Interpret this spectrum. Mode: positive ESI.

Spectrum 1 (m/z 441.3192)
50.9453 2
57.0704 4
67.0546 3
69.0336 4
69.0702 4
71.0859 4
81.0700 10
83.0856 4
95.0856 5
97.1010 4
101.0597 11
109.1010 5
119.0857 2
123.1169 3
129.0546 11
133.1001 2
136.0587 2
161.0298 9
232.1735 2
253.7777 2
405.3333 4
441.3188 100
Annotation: Fragments with one fitting formula: 129.0546 C6H9O3+, 123.1169 C9H15+, 119.0857 C9H11+, 109.1010 C8H13+, 101.0597 C5H9O2+, 97.1010 C7H13+, 95.0856 C7H11+, 83.0856 C6H11+, 81.0700 C6H9+, 71.0859 C5H11+, 69.0702 C5H9+, 69.0336 C4H5O+, 67.0546 C5H7+, 57.0704 C4H9+. No formula scored well. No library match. It comes off at 461 s.

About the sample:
Source: Mus musculus
MS platform: Q Exactive
Material: serum
Health: healthy
Extract: methanol-water (4:1)
Strain: C57BL/6N
Treatment: control (no sleep deprivation)
Method: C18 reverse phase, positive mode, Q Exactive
Project: ONR Primary - plasma
MassIVE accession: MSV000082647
